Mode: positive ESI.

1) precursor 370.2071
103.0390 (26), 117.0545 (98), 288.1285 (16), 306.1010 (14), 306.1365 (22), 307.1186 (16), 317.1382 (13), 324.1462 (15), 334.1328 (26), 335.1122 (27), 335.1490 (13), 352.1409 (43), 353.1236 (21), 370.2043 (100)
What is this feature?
By mass alone: 117.0545 C5H9O3+, 103.0390 C4H7O3+. No confident formula. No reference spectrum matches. Eluted at 3.9 min.

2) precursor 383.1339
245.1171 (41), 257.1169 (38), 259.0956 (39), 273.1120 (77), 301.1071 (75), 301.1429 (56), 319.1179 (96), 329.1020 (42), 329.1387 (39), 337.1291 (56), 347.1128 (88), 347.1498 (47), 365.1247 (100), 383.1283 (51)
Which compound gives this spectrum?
Losses from the precursor: 2 H2O to 347.1128, CH2O2 to 337.1291, 3 H2O to 329.1020, CH2O2 + H2O to 319.1179. No confident formula. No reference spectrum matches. Eluted at 3.9 min.

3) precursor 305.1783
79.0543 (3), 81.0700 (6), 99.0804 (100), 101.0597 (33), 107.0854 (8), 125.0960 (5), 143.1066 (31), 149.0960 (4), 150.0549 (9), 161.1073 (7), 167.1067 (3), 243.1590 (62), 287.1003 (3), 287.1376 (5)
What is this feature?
Candidate ion formulas, none certain: C15H29O4S+ (79% of fragment height). If right, neutral C15H28O4S, [M+H]+. Assuming C15H29O4S+: main product ions: 243.1590 C13H23O4+, 143.1066 C8H15O2+, 125.0960 C8H13O+, 107.0854 C8H11+, 101.0597 C5H9O2+, 99.0804 C6H11O+, 81.0700 C6H9+. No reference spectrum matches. Eluted at 4.0 min.

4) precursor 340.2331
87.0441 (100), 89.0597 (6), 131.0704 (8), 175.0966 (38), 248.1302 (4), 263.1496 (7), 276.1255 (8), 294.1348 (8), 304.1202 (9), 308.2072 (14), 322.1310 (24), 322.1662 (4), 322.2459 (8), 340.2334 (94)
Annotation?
Ion formula probably C15H34NO7+. This ion alone may not settle the call. Eluted at 4.0 min.
Peak formulas, by exact mass: 340.2334 precursor; 308.2072 C14H30NO6+ (CH4O lost); 263.1496 C12H23O6+ (C3H11NO lost); 175.0966 C8H15O4+ (C7H19NO3 lost); 131.0704 C6H11O3+; 89.0597 C4H9O2+; 87.0441 C4H7O2+

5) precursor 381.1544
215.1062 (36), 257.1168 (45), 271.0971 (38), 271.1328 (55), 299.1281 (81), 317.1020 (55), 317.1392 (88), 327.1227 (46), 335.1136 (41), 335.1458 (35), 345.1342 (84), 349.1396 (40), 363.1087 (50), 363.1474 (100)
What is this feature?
Losses from the precursor: 2 H2O to 345.1342, 3 H2O to 327.1227, CH2O2 + H2O to 317.1392. No confident formula. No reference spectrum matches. Eluted at 4.0 min.

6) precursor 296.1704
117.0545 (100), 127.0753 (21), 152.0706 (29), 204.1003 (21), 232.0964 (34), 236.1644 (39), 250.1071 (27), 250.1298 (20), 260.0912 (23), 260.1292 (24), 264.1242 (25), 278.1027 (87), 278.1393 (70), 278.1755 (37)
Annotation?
By mass alone: 117.0545 C5H9O3+. No confident formula. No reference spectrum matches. Eluted at 4.0 min.

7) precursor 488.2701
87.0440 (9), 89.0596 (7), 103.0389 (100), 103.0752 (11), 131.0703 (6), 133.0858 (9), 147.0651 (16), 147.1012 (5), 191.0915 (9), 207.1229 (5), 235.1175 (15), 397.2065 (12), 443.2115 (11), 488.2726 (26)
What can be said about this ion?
Likely formula C20H38O12 ([M+NH4]+, ion C20H42NO12+). Likely class: Carboxylic acids and derivatives. Eluted at 4.0 min.
Possible structures for C20H38O12 [M+NH4]+ (probability): 15% CCOC(=O)COCCOCCOCCOCCOCCOCCOCCOCC(=O)O (in silico); 13% COC(=O)CCOCCOCCOCCOCCOCCOCCOCCOCC(=O)O; 4% COC(=O)COCCOCCOCCOCCOCCOCCOCCOCC(=O)OC; 3% CC(=O)OCCOCCOCCOCCOCCOCCOCCOCCOCC(=O)O; 65% something else
Peak formulas, by exact mass: 488.2726 precursor; 443.2115 C18H35O12+ (C2H7N lost); 397.2065 C17H33O10+ (C3H9NO2 lost); 235.1175 C10H19O6+; 207.1229 C9H19O5+; 191.0915 C8H15O5+; 147.1012 C7H15O3+; 147.0651 C6H11O4+; 133.0858 C6H13O3+; 131.0703 C6H11O3+; 103.0752 C5H11O2+; 103.0389 C4H7O3+; 89.0596 C4H9O2+; 87.0440 C4H7O2+

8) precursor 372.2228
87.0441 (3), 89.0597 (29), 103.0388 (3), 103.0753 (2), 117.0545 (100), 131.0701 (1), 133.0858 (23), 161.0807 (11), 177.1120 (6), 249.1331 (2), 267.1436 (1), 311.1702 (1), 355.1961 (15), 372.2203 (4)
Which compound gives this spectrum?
[M+NH4]+ of C15H30O9, probably COC(=O)COCCOCCOCCOCCOCCOCCO. Likely class: Carboxylic acids and derivatives. Eluted at 4.1 min.
Possible structures for C15H30O9 [M+NH4]+ (probability): 73% COC(=O)COCCOCCOCCOCCOCCOCCO; 5% O=C(O)CCOCCOCCOCCOCCOCCOCCO; 22% something else
Peak formulas, by exact mass: 372.2203 precursor; 355.1961 C15H31O9+ (NH3 lost); 177.1120 C8H17O4+ (C7H17NO5 lost); 161.0807 C7H13O4+; 133.0858 C6H13O3+; 117.0545 C5H9O3+; 89.0597 C4H9O2+

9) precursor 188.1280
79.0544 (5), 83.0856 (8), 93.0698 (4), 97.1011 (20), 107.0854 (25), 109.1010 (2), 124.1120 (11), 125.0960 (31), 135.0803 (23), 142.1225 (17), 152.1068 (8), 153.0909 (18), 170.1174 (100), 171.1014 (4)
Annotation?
[M+H]+ of C9H17NO3; best candidate, uncertain: 9-amino-9-oxononanoic acid, NC(=O)CCCCCCCC(=O)O. Likely class: Fatty Acyls. Eluted at 4.1 min.
Possible structures for C9H17NO3 [M+H]+ (probability): 53% 9-amino-9-oxononanoic acid, NC(=O)CCCCCCCC(=O)O; 7% 8-amino-7-oxononanoic acid, CC(N)C(=O)CCCCCC(=O)O; 5% 8-amino-2-methyl-8-oxooctanoic acid, CC(CCCCCC(N)=O)C(=O)O; 35% something else
Peak formulas, by exact mass: 171.1014 C9H15O3+ (NH3 lost); 170.1174 C9H16NO2+ (H2O lost); 153.0909 C9H13O2+ (H2O + NH3 lost); 152.1068 C9H14NO+ (2 H2O lost); 142.1225 C8H16NO+ (CH2O2 lost); 135.0803 C9H11O+ (2 H2O + NH3 lost); 125.0960 C8H13O+ (CH5NO2 lost); 124.1120 C8H14N+ (CH2O2 + H2O lost); 107.0854 C8H11+ (CH7NO3 lost); 97.1011 C7H13+ (C2H5NO3 lost); 83.0856 C6H11+ (C3H7NO3 lost); 79.0544 C6H7+ (C3H11NO3 lost)

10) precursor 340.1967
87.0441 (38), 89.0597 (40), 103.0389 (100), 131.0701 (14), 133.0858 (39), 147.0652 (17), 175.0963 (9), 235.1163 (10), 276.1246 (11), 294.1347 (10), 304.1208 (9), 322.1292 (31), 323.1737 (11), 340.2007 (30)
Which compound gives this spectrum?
[M+NH4]+ of C14H26O8; best candidate, uncertain: 1,4,7,10,13,16,19-heptaoxacyclohenicosan-2-one, O=C1COCCOCCOCCOCCOCCOCCO1. Eluted at 4.1 min.
Possible structures for C14H26O8 [M+NH4]+ (probability): 60% 1,4,7,10,13,16,19-heptaoxacyclohenicosan-2-one, O=C1COCCOCCOCCOCCOCCOCCO1; 40% something else
Peak formulas, by exact mass: 175.0963 C8H15O4+ (C6H15NO4 lost); 147.0652 C6H11O4+ (C8H19NO4 lost); 133.0858 C6H13O3+; 131.0701 C6H11O3+; 103.0389 C4H7O3+; 89.0597 C4H9O2+; 87.0441 C4H7O2+

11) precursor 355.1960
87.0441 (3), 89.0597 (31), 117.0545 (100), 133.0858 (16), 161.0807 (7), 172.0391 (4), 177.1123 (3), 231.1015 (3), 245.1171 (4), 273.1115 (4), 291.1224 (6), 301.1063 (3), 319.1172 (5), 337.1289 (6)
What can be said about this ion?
[M+H]+ of C15H30O9; a weak lead is COC(=O)COCCOCCOCCOCCOCCOCCO or something close to it. Likely class: Carboxylic acids and derivatives. Eluted at 4.1 min.
Possible structures for C15H30O9 [M+H]+ (probability): 27% COC(=O)COCCOCCOCCOCCOCCOCCO; 73% something else
Peak formulas, by exact mass: 161.0807 C7H13O4+ (C8H18O5 lost); 133.0858 C6H13O3+; 117.0545 C5H9O3+; 89.0597 C4H9O2+

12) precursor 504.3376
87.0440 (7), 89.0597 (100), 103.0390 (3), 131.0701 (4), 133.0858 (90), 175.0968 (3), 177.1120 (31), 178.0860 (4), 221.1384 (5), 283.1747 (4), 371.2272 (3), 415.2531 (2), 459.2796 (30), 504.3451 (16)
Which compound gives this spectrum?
[M+NH4]+ of C22H46O11; best candidate, uncertain: CCOCCOCCOCCOCCOCCOCCOCCOCCOCCOCCO. Likely class: Organooxygen compounds. Eluted at 4.1 min.
Possible structures for C22H46O11 [M+NH4]+ (probability): 64% CCOCCOCCOCCOCCOCCOCCOCCOCCOCCOCCO; 3% OCCOCCOCCOCCOCCCCOCCOCCOCCOCCOCCO; 33% something else
Peak formulas, by exact mass: 459.2796 C20H43O11+ (C2H7N lost); 283.1747 C12H27O7+; 221.1384 C10H21O5+; 178.0860 C10H12NO2+; 177.1120 C8H17O4+; 133.0858 C6H13O3+; 89.0597 C4H9O2+; 87.0440 C4H7O2+

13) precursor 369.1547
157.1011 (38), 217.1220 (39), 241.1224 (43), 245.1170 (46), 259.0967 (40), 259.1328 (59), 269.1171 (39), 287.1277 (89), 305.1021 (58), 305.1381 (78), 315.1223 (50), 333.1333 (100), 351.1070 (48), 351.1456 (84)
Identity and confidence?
Likely formula C18H24O8 ([M+H]+, ion C18H25O8+). Eluted at 4.1 min.
Peak formulas, by exact mass: 333.1333 C18H21O6+ (2 H2O lost); 315.1223 C18H19O5+ (3 H2O lost); 305.1381 C17H21O5+ (CH2O2 + H2O lost); 305.1021 C16H17O6+ (C2H8O2 lost); 287.1277 C17H19O4+ (CH6O4 lost); 269.1171 C17H17O3+ (CH8O5 lost); 259.1328 C16H19O3+ (C2H6O5 lost); 259.0967 C15H15O4+ (C3H10O4 lost); 245.1170 C15H17O3+ (C3H8O5 lost); 241.1224 C16H17O2+ (C2H8O6 lost); 217.1220 C14H17O2+ (C4H8O6 lost); 157.1011 C12H13+

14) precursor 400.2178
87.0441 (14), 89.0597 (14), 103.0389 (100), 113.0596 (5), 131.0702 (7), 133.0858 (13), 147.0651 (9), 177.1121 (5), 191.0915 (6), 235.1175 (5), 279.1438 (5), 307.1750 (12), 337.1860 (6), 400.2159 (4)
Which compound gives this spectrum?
Ion formula probably C16H34NO10+. Eluted at 4.1 min.
Peak formulas, by exact mass: 400.2159 precursor; 337.1860 C15H29O8+ (CH5NO2 lost); 307.1750 C14H27O7+ (C2H7NO3 lost); 279.1438 C12H23O7+ (C4H11NO3 lost); 235.1175 C10H19O6+ (C6H15NO4 lost); 191.0915 C8H15O5+; 177.1121 C8H17O4+; 147.0651 C6H11O4+; 133.0858 C6H13O3+; 131.0702 C6H11O3+; 113.0596 C6H9O2+; 103.0389 C4H7O3+; 89.0597 C4H9O2+; 87.0441 C4H7O2+

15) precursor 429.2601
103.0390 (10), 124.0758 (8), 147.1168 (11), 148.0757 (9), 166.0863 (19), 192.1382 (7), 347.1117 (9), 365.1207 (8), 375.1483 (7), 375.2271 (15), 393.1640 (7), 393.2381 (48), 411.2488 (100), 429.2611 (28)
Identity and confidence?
Likely formula C21H36N2O7 ([M+H]+, ion C21H37N2O7+). Eluted at 4.1 min.
Peak formulas, by exact mass: 429.2611 precursor; 411.2488 C21H35N2O6+ (H2O lost); 393.2381 C21H33N2O5+ (2 H2O lost); 375.2271 C21H31N2O4+ (3 H2O lost); 192.1382 C12H18NO+; 166.0863 C9H12NO2+; 148.0757 C9H10NO+; 147.1168 C11H15+; 124.0758 C7H10NO+; 103.0390 C4H7O3+

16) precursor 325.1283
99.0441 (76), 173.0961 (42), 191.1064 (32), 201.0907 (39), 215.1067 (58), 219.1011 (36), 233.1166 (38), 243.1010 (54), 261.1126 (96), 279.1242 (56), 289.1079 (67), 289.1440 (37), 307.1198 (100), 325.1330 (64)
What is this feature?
Losses from the precursor: 2 H2O to 289.1079, CH2O2 + H2O to 261.1126. By mass alone: 99.0441 C5H7O2+. No confident formula. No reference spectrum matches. Eluted at 4.2 min.

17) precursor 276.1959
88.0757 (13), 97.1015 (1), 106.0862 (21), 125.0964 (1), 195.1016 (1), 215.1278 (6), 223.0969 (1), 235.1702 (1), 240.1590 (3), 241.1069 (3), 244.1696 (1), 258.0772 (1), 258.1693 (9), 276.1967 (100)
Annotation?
Likely formula C17H25NO2 ([M+H]+, ion C17H26NO2+). Eluted at 4.2 min.
Peak formulas, by exact mass: 276.1967 precursor; 244.1696 C16H22NO+ (CH4O lost); 125.0964 C8H13O+ (C9H13NO lost); 106.0862 C4H12NO2+ (C13H14 lost); 97.1015 C7H13+ (C10H13NO2 lost); 88.0757 C4H10NO+ (C13H16O lost)

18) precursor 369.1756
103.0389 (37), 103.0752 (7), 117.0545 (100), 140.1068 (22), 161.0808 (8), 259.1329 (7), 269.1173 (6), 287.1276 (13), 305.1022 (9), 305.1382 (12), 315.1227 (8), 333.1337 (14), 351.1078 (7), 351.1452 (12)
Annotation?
[M+H]+ of C15H28O10; a weak lead is COC(=O)COCCOCCOCCOCCOCCOCC(=O)O or something close to it. Eluted at 4.2 min.
Possible structures for C15H28O10 [M+H]+ (probability): 18% COC(=O)COCCOCCOCCOCCOCCOCC(=O)O; 82% something else
Peak formulas, by exact mass: 161.0808 C7H13O4+; 117.0545 C5H9O3+; 103.0752 C5H11O2+; 103.0389 C4H7O3+

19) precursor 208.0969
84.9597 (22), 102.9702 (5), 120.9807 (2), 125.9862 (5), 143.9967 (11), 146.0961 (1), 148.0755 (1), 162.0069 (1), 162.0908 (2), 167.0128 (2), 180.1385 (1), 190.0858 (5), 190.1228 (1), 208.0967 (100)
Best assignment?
Ion formula probably C11H14NO3+. The call may need more than this one scan. Eluted at 4.2 min.

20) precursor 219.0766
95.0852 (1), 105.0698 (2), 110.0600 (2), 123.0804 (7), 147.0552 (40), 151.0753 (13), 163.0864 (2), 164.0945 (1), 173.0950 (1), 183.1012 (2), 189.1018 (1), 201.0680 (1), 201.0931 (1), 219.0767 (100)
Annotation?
[M+H]+ of C11H10N2O3; a weak lead is O=C(O)CCn1cnc2ccccc2c1=O or something close to it. Eluted at 4.2 min.
Possible structures for C11H10N2O3 [M+H]+ (probability): 13% O=C(O)CCn1cnc2ccccc2c1=O; 87% something else
Peak formulas, by exact mass: 219.0767 precursor; 163.0864 C9H11N2O+ (C2O2 lost); 151.0753 C9H11O2+ (C2N2O lost); 147.0552 C8H7N2O+ (C3H4O2 lost); 123.0804 C8H11O+ (C3N2O2 lost); 105.0698 C8H9+ (C3H2N2O3 lost)

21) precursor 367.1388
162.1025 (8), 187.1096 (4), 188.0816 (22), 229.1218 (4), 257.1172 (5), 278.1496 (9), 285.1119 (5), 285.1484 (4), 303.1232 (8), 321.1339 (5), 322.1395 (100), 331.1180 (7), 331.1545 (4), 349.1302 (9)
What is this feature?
Composition C18H23O8+; not identified further. This scan alone may not settle the call. Eluted at 4.3 min.

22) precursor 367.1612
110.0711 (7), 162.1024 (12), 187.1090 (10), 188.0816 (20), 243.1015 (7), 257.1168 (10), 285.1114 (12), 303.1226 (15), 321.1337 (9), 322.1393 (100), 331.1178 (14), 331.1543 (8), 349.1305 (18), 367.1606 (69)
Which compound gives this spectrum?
Losses from the precursor: CH3NO to 322.1393. By mass alone: 162.1024 C9H12N3+, 110.0711 C5H8N3+. No confident formula. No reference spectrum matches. Eluted at 4.3 min.

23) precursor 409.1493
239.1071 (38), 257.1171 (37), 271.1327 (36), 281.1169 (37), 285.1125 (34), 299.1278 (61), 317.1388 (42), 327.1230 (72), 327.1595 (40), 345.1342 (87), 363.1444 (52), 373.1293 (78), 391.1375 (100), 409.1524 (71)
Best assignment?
Losses from the precursor: H2O to 391.1375, CH2O2 to 363.1444, CH2O2 + H2O to 345.1342. No confident formula. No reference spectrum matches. Eluted at 4.3 min.

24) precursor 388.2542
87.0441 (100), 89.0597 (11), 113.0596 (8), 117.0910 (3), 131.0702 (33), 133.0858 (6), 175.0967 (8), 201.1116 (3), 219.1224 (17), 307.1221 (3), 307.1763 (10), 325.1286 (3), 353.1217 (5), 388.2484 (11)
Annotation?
[M+NH4]+ of C16H34O9; best candidate, uncertain: Octaethylene glycol, OCCOCCOCCOCCOCCOCCOCCOCCO. Eluted at 4.3 min.
Possible structures for C16H34O9 [M+NH4]+ (probability): 55% Octaethylene glycol, OCCOCCOCCOCCOCCOCCOCCOCCO; 45% something else
Peak formulas, by exact mass: 175.0967 C8H15O4+; 133.0858 C6H13O3+; 131.0702 C6H11O3+; 113.0596 C6H9O2+; 89.0597 C4H9O2+; 87.0441 C4H7O2+

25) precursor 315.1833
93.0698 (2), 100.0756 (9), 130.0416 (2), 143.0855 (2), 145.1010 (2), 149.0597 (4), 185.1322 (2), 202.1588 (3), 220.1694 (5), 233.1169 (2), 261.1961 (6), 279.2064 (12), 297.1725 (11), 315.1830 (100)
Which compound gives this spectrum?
Losses from the precursor: H2O to 297.1725, HCl to 279.2064. By mass alone: 145.1010 C11H13+, 143.0855 C11H11+, 100.0756 C5H10NO+, 93.0698 C7H9+. Candidate ion formulas, none certain: C16H28ClN2O2+ (96% of fragment height). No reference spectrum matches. Eluted at 4.3 min.

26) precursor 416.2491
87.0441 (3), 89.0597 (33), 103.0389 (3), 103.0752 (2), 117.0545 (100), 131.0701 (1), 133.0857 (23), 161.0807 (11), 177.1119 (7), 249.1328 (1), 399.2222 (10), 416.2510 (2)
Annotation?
[M+NH4]+ of C17H34O10; a weak lead is COC(=O)COCCOCCOCCOCCOCCOCCOCCO or something close to it. Likely class: Carboxylic acids and derivatives. Eluted at 4.3 min.
Possible structures for C17H34O10 [M+NH4]+ (probability): 38% COC(=O)COCCOCCOCCOCCOCCOCCOCCO; 62% something else
Peak formulas, by exact mass: 416.2510 precursor; 399.2222 C17H35O10+ (NH3 lost); 177.1119 C8H17O4+; 161.0807 C7H13O4+; 133.0857 C6H13O3+; 117.0545 C5H9O3+; 89.0597 C4H9O2+

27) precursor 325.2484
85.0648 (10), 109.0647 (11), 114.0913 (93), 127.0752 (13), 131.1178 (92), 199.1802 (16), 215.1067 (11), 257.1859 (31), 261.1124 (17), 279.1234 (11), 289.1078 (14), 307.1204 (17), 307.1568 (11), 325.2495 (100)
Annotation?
Ion formula probably C18H33N2O3+. Eluted at 4.3 min.
Peak formulas, by exact mass: 325.2495 precursor; 257.1859 C13H25N2O3+ (C5H8 lost); 199.1802 C11H23N2O+ (C7H10O2 lost); 131.1178 C6H15N2O+ (C12H18O2 lost); 127.0752 C7H11O2+ (C11H22N2O lost); 114.0913 C6H12NO+; 109.0647 C7H9O+; 85.0648 C5H9O+

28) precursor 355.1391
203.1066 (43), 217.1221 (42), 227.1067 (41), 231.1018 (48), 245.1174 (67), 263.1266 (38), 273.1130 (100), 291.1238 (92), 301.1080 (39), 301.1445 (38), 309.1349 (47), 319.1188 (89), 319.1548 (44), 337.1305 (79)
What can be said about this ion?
Likely formula C17H22O8 ([M+H]+, ion C17H23O8+). Eluted at 4.4 min.
Peak formulas, by exact mass: 245.1174 C15H17O3+ (C2H6O5 lost); 231.1018 C14H15O3+ (C3H8O5 lost); 227.1067 C15H15O2+ (C2H8O6 lost); 217.1221 C14H17O2+ (C3H6O6 lost); 203.1066 C13H15O2+ (C4H8O6 lost)

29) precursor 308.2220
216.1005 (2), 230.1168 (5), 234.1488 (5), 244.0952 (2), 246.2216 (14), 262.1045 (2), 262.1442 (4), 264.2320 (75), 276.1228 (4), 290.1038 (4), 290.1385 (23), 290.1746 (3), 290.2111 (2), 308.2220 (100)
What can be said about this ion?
Ion formula probably C18H30NO3+. Eluted at 4.4 min.
Peak formulas, by exact mass: 308.2220 precursor; 264.2320 C17H30NO+ (CO2 lost); 246.2216 C17H28N+ (CH2O3 lost); 234.1488 C14H20NO2+ (C4H10O lost)

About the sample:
Source given for the study: environmental samples
Mass spectrometer: Q Exactive
Preparation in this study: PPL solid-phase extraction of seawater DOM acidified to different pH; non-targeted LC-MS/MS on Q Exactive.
Treatment: sample pH 5 before extraction
Extract: PPL solid-phase extraction at pH 5
Setting: coastal pier, seawater
Material: seawater dissolved organic matter
Data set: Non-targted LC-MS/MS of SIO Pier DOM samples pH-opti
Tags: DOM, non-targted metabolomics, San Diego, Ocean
